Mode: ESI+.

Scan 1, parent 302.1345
1. pic 302.1341 / 100 = C12H20N3O6+ precursor
2. pic 204.0980 / 19 = C7H14N3O4+ loss of C5H6O2
3. pic 186.0874 / 21 = C7H12N3O3+
4. pic 168.0766 / 16 = C7H10N3O2+
5. pic 116.0710 / 19 = C5H10NO2+
6. pic 112.0761 / 60 = C6H10NO+
7. pic 109.0290 / 19 = C6H5O2+
8. pic 99.0446 / 26 = C5H7O2+
9. pic 70.0660 / 62 = C4H8N+
10. pic 60.0566 / 39
What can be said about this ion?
Best ion formula, uncertain: C12H20N3O6+. (p = 0.87). CE 27.5.
Structure candidates for C12H19N3O6 [M+H]+, most likely first: Glypromate, NCC(=O)N1CCCC1C(=O)NC(CCC(=O)O)C(=O)O: 0.07; Asp-Pro-Ala, CC(NC(=O)C1CCCN1C(=O)C(N)CC(=O)O)C(=O)O: 0.03; none of these: 0.90

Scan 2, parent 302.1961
1. pic 302.1959 / 46 = C15H28NO5+ precursor
2. pic 257.0807 / 100
3. pic 242.0571 / 29
4. pic 116.0709 / 75 = C5H10NO2+
5. pic 112.0760 / 4 = C6H10NO+
6. pic 98.0605 / 63 = C5H8NO+
7. pic 87.0447 / 12 = C4H7O2+
8. pic 86.0607 / 6 = C4H8NO+
9. pic 70.0660 / 10 = C4H8N+
Annotation?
C15H28NO5+; most likely C15H27NO5 as [M+H]+. No structure assigned. (p = 0.85). CE 27.5.

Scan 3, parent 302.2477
1. pic 302.2479 / 100 = C20H32NO+ precursor
2. pic 257.2253 / 4
3. pic 240.2686 / 13
4. pic 149.1325 / 5 = C11H17+
5. pic 135.1169 / 4 = C10H15+
6. pic 123.1171 / 6 = C9H15+
7. pic 109.1014 / 4 = C8H13+
8. pic 107.0858 / 4 = C8H11+
9. pic 95.0861 / 4 = C7H11+
10. pic 81.0706 / 5 = C6H9+
Identity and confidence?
Best ion formula, uncertain: C20H32NO+. (p = 0.84). CE 27.5.
Structure candidates for C20H31NO [M+H]+, most likely first: C=CC1(C)CC=C2C(CCC3C(C)(C(N)=O)CCCC23C)C1: 0.11; CC(C)C1=CCC2C(=C1)CCC1C(C)(C(N)=O)CCCC21C: 0.08; none of these: 0.81

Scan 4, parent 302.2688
1. pic 302.2690 / 97 = C17H36NO3+ precursor
2. pic 242.2477 / 77 = C15H32NO+ loss of C2H4O2
3. pic 88.0763 / 100 = C4H10NO+
4. pic 74.0608 / 8 = C3H8NO+
Annotation?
Tentatively 3-[dodecyl(2-hydroxyethyl)amino]propanoic acid, CCCCCCCCCCCCN(CCO)CCC(=O)O or a related isomer (C17H35NO3, [M+H]+). (p = 0.66). CE 27.5.
Structure candidates for C17H35NO3 [M+H]+, most likely first: 3-[dodecyl(2-hydroxyethyl)amino]propanoic acid, CCCCCCCCCCCCN(CCO)CCC(=O)O: 0.66; none of these: 0.34

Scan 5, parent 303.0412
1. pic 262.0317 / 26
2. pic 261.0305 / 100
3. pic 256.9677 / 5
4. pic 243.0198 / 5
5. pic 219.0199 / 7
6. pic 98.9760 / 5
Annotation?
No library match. Formula candidates: C11H13Cl2N4O2+ 0.16. Neutral losses: C2H2O to 261.0305. CE 27.5.

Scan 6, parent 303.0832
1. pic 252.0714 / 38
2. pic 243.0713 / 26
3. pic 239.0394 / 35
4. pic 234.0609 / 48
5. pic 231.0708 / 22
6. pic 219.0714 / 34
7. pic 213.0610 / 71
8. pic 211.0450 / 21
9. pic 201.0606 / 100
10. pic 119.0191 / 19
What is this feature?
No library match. Formula candidates: C12H19N2O3S2+ 0.14. CE 27.5.

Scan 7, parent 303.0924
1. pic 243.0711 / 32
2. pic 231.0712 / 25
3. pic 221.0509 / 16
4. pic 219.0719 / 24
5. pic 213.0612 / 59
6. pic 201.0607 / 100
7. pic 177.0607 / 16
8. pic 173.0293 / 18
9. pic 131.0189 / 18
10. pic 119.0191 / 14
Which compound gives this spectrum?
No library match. Formula candidates: C12H20N2O3PS+ 0.15. Neutral losses: C2H4O2 to 243.0711. CE 27.5.

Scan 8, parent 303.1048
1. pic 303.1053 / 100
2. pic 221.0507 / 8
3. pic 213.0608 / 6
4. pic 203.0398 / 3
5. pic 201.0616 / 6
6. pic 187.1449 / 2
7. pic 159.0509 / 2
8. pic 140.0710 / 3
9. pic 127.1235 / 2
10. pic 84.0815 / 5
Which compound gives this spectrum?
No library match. Formula: undetermined. Fragments with one fitting formula: 140.0710 C7H10NO2+, 84.0815 C5H10N+. CE 27.5.

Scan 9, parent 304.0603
1. pic 304.0605 / 68 = C18H10NO4+ precursor
2. pic 276.0654 / 100 = C17H10NO3+ loss of CO
3. pic 256.2267 / 6
What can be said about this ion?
Best ion formula, uncertain: C18H10NO4+. (p = 0.51). CE 27.5.

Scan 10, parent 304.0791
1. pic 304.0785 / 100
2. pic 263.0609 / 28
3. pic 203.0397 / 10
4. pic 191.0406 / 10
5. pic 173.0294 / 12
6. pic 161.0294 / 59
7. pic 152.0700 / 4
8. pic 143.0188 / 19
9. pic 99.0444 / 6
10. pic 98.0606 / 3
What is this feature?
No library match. Formula: undetermined. Fragments with one fitting formula: 99.0444 C5H7O2+, 98.0606 C5H8NO+. CE 27.5.

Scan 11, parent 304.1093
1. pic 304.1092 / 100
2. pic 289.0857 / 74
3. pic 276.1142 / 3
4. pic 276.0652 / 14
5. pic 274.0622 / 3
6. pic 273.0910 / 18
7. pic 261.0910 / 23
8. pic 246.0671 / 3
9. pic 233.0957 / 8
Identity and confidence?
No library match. Formula candidates: C15H15FN3O3+ 0.67; C18H14N3O2+ 0.12. Top candidate: [M+H]+ of C15H14FN3O3. If C15H15FN3O3+: fragment formulas: 276.1142 C14H15FN3O2+, 274.0622 C13H9FN3O3+, 246.0671 C12H9FN3O2+. CE 27.5.

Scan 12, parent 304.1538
1. pic 304.1539 / 100 = C17H22NO4+ precursor
2. pic 262.1436 / 38 = C15H20NO3+ loss of C2H2O
3. pic 244.1556 / 2
4. pic 244.1329 / 3 = C15H18NO2+ loss of C2H4O2
5. pic 179.1063 / 2 = C11H15O2+
6. pic 168.1014 / 4 = C9H14NO2+
7. pic 140.0708 / 7 = C7H10NO2+
8. pic 137.0598 / 22 = C8H9O2+
9. pic 119.0493 / 2 = C8H7O+
10. pic 91.0548 / 4 = C7H7+
Which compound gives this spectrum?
Best ion formula, uncertain: C17H22NO4+. (p = 0.86). CE 27.5.

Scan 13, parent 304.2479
1. pic 304.2482 / 15 = C16H34NO4+ precursor
2. pic 183.1743 / 100 = C12H23O+
3. pic 141.1272 / 5 = C9H17O+
4. pic 109.1016 / 8 = C8H13+
5. pic 95.0860 / 9 = C7H11+
6. pic 81.0706 / 9 = C6H9+
7. pic 71.0863 / 9 = C5H11+
8. pic 71.0499 / 18 = C4H7O+
9. pic 67.0551 / 4 = C5H7+
10. pic 57.0708 / 8 = C4H9+
What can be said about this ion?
Best ion formula, uncertain: C16H34NO4+. (p = 0.79). CE 27.5.

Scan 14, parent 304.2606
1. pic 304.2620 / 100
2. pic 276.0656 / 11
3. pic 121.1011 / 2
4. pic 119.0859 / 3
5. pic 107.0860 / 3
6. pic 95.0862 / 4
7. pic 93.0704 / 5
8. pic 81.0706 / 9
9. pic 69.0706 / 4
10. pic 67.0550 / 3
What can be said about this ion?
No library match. Formula: undetermined. Fragments with one fitting formula: 95.0862 C7H11+, 93.0704 C7H9+. CE 27.5.

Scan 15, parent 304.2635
1. pic 304.2635 / 100 = C20H34NO+ precursor
2. pic 109.1019 / 5 = C8H13+
3. pic 98.0607 / 12 = C5H8NO+
4. pic 95.0861 / 12 = C7H11+
5. pic 93.0705 / 7 = C7H9+
6. pic 81.0707 / 17 = C6H9+
7. pic 79.0549 / 4 = C6H7+
8. pic 69.0707 / 6 = C5H9+
9. pic 67.0551 / 15 = C5H7+
10. pic 55.0552 / 4 = C4H7+
What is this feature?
Best ion formula, uncertain: C20H34NO+. (p = 0.59). CE 27.5.
Structure candidates for C20H33NO [M+H]+, most likely first: CCC=CCC=CCC=CCCCCCCCC1=NCCO1 (in silico): 0.12; none of these: 0.88

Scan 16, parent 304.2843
1. pic 304.2848 / 100 = C17H38NO3+ precursor
2. pic 286.2728 / 8
3. pic 276.0648 / 14
4. pic 263.2371 / 18
5. pic 256.2632 / 43 = C16H34NO+ loss of CH4O2
6. pic 88.0763 / 13 = C4H10NO+
7. pic 74.0607 / 11 = C3H8NO+
8. pic 60.0453 / 39 = C2H6NO+
9. pic 57.0708 / 9 = C4H9+
10. pic 56.0504 / 11 = C3H6N+
Best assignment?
Best ion formula, uncertain: C17H38NO3+. This spectrum alone may not be enough to confirm it. (p = 0.66). CE 27.5.
Structure candidates for C17H37NO3 [M+H]+, most likely first: N,N-bis(2-hydroxyethyl)tridecan-1-amine oxide, CCCCCCCCCCCCC[N+]([O-])(CCO)CCO: 0.16; none of these: 0.84

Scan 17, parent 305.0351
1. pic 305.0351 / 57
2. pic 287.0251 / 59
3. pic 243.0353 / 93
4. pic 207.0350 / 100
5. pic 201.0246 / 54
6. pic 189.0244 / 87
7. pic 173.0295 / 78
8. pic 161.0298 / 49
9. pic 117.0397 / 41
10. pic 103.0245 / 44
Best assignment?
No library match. Formula: undetermined. Neutral losses: H2O to 287.0251. CE 27.5.

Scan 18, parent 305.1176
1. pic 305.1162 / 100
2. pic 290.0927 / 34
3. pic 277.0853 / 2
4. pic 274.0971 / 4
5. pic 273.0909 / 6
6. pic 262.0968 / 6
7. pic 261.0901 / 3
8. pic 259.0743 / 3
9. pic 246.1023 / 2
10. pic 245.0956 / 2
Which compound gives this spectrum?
The ion is C20H17O3+. CE 27.5.

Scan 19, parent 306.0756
1. pic 306.0761 / 56 = C18H12NO4+ precursor
2. pic 278.0812 / 100 = C17H12NO3+ loss of CO
Which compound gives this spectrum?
C18H12NO4+; most likely C18H11NO4 as [M+H]+. No structure assigned. (p = 0.85). CE 27.5.
Structure candidates for C18H11NO4 [M+H]+, most likely first: Cepharadione A, CN1C(=O)C(=O)c2cc3c(c4c2c1cc1ccccc14)OCO3: 0.40; CN1C(=O)C(=O)c2c3c(cc4c2c1cc1ccccc14)OCO3: 0.05; none of these: 0.55

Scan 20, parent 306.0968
1. pic 306.0973 / 100 = C15H16NO6+ precursor
2. pic 291.0737 / 18 = C14H13NO6+•
3. pic 290.0662 / 9 = C14H12NO6+ loss of CH4
4. pic 262.0711 / 14 = C13H12NO5+ loss of C2H4O
5. pic 244.1541 / 18
6. pic 234.0759 / 22 = C12H12NO4+ loss of C3H4O2
7. pic 218.0446 / 14 = C11H8NO4+ loss of C4H8O2
8. pic 206.0812 / 47 = C11H12NO3+
9. pic 123.0805 / 11 = C8H11O+
10. pic 121.0650 / 25 = C8H9O+
Which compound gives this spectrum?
Best ion formula, uncertain: C15H16NO6+. (p = 0.81). CE 27.5.

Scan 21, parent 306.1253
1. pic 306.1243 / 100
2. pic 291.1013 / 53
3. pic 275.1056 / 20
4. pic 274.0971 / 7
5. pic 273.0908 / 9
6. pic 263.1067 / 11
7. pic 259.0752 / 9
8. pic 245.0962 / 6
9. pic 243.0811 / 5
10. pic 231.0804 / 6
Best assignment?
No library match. Formula candidates: C15H17FN3O3+ 0.33. CE 27.5.

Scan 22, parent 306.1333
1. pic 306.1333 / 65 = C16H20NO5+ precursor
2. pic 288.1210 / 5
3. pic 258.1125 / 8 = C15H16NO3+ loss of CH4O2
4. pic 186.0761 / 11 = C8H12NO4+
5. pic 174.0775 / 71
6. pic 168.0657 / 14 = C8H10NO3+
7. pic 138.0550 / 11 = C7H8NO2+
8. pic 122.0605 / 8 = C7H8NO+
9. pic 121.0651 / 100 = C8H9O+
10. pic 93.0707 / 5 = C7H9+
What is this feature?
Best ion formula, uncertain: C16H20NO5+. (p = 0.64). CE 27.5.

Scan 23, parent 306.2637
1. pic 306.2639 / 100 = C16H36NO4+ precursor
2. pic 278.0809 / 15
3. pic 122.0814 / 88 = C4H12NO3+
4. pic 97.1016 / 21 = C7H13+
5. pic 83.0862 / 22 = C6H11+
6. pic 74.0608 / 26 = C3H8NO+
7. pic 69.0707 / 32 = C5H9+
8. pic 58.0661 / 17 = C3H8N+
9. pic 56.0504 / 19 = C3H6N+
10. pic 55.0552 / 17 = C4H7+
What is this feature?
Best ion formula, uncertain: C16H36NO4+. (p = 0.88). CE 27.5.
Structure candidates for C16H35NO4 [M+H]+, most likely first: 2-hydroxy-N,N-bis(2-hydroxyethyl)dodecan-1-amine oxide, CCCCCCCCCCC(O)C[N+]([O-])(CCO)CCO: 0.16; [O-][N+](CCO)(CCO)CCCCCCCCCCCCO (in silico): 0.12; none of these: 0.72

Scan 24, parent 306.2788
1. pic 306.2790 / 100 = C20H36NO+ precursor
2. pic 278.0815 / 2
3. pic 137.0596 / 3
4. pic 98.0605 / 9 = C5H8NO+
5. pic 95.0860 / 5 = C7H11+
6. pic 83.0861 / 3 = C6H11+
7. pic 81.0705 / 6 = C6H9+
8. pic 69.0707 / 6 = C5H9+
9. pic 67.0551 / 5 = C5H7+
10. pic 55.0552 / 4 = C4H7+
What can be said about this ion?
C20H36NO+; most likely C20H35NO as [M+H]+. No structure assigned. (p = 0.73). CE 27.5.
Structure candidates for C20H35NO [M+H]+, most likely first: 2-[(8Z,11Z)-heptadeca-8,11-dienyl]-4,5-dihydro-1,3-oxazole, CCCCCC=CCC=CCCCCCCCC1=NCCO1: 0.49; none of these: 0.51

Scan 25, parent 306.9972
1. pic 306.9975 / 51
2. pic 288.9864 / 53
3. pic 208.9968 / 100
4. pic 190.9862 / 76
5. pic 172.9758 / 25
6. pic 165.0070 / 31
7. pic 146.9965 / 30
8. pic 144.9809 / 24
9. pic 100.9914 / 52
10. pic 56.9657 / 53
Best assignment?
Likely calcium adduct ion: CaC8H11O10+. (p = 0.92). CE 27.5.

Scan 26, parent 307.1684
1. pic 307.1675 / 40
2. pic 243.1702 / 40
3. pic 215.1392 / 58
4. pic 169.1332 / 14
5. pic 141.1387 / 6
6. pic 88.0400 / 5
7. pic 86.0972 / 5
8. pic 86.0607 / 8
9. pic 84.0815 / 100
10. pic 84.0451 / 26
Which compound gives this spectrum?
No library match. Formula candidates: C13H27N2O4S+ 0.80. Top candidate: [M+H]+ of C13H26N2O4S. If C13H27N2O4S+: assigned ions: 243.1702 C12H23N2O3+, 215.1392 C10H19N2O3+, 169.1332 C9H17N2O+, 141.1387 C8H17N2+, 88.0400 C3H6NO2+, 86.0972 C5H12N+, 86.0607 C4H8NO+, 84.0815 C5H10N+, 84.0451 C4H6NO+. CE 27.5.

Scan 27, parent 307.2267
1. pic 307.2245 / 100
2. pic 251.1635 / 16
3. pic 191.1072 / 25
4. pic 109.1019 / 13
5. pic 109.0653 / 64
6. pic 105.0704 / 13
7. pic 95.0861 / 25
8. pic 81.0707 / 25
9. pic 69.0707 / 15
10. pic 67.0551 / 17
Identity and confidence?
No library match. Formula: undetermined. Neutral losses: C4H8 to 251.1635. Fragments with one fitting formula: 109.1019 C8H13+, 109.0653 C7H9O+, 105.0704 C8H9+, 95.0861 C7H11+. CE 27.5.

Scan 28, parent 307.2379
1. pic 307.2368 / 67 = C18H31N2O2+ precursor
2. pic 290.2075 / 7
3. pic 195.1494 / 71 = C11H19N2O+
4. pic 178.1227 / 100 = C11H16NO+
5. pic 113.0965 / 19 = C7H13O+
6. pic 95.0861 / 9 = C7H11+
7. pic 85.1019 / 33 = C6H13+
8. pic 81.0707 / 8 = C6H9+
9. pic 80.0502 / 65 = C5H6N+
10. pic 57.0709 / 15 = C4H9+
What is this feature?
Best ion formula, uncertain: C18H31N2O2+. (p = 0.88). CE 27.5.

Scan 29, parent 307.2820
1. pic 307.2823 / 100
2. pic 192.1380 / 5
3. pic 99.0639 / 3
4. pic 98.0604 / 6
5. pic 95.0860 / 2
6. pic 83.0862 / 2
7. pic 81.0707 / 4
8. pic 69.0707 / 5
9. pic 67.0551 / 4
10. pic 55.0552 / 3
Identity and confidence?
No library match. Formula: undetermined. Fragments with one fitting formula: 98.0604 C5H8NO+, 95.0860 C7H11+, 83.0862 C6H11+. CE 27.5.

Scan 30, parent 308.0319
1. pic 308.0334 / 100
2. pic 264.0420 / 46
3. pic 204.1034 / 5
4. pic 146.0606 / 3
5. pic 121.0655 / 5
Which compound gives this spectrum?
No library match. Formula candidates: C14H11ClNO5+ 0.17. Neutral losses: CO2 to 264.0420. Fragments with one fitting formula: 121.0655 C8H9O+. CE 27.5.

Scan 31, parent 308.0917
1. pic 308.0919 / 75 = C18H14NO4+ precursor
2. pic 280.0968 / 100 = C17H14NO3+ loss of CO
3. pic 279.0892 / 6
4. pic 265.0732 / 32 = C16H11NO3+•
Identity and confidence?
C18H14NO4+; most likely C18H13NO4 as [M+H]+. No structure assigned. (p = 0.87). CE 27.5.

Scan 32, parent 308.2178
1. pic 308.2187 / 100 = C13H30N3O5+ precursor
2. pic 278.0614 / 7
3. pic 216.1231 / 40 = C10H18NO4+ loss of C3H12N2O
4. pic 146.8211 / 7
5. pic 129.1388 / 28 = C7H17N2+
6. pic 112.1124 / 71 = C7H14N+
7. pic 84.0815 / 42 = C5H10N+
8. pic 79.0971 / 7
9. pic 72.0816 / 51 = C4H10N+
10. pic 67.0842 / 8
Annotation?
Best ion formula, uncertain: C13H30N3O5+. (p = 0.52). CE 27.5.

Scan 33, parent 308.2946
1. pic 308.2947 / 100 = C20H38NO+ precursor
2. pic 291.2682 / 75 = C20H35O+ loss of NH3
3. pic 273.2579 / 37 = C20H33+ loss of H2O + NH3
4. pic 109.1016 / 55 = C8H13+
5. pic 97.1016 / 37 = C7H13+
6. pic 95.0861 / 84 = C7H11+
7. pic 83.0862 / 48 = C6H11+
8. pic 81.0707 / 82 = C6H9+
9. pic 69.0707 / 68 = C5H9+
10. pic 67.0551 / 53 = C5H7+
Annotation?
C20H38NO+; most likely C20H37NO as [M+H]+. No structure assigned. (p = 0.86). CE 27.5.

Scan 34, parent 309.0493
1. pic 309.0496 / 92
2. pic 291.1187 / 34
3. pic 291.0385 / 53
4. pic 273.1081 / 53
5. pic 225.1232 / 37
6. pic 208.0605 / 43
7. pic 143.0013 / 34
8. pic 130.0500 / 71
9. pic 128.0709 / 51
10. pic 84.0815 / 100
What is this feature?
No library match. Formula: undetermined. Neutral losses: H2O to 291.0385. Fragments with one fitting formula: 130.0500 C5H8NO3+, 128.0709 C6H10NO2+, 84.0815 C5H10N+. CE 27.5.

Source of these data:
Organism listed for the study: Coptis chinensis
Mass spectrometer: Q Exactive
Title: Reference metabolome of Coptis chinensis, several tissues, redundant spectra removed
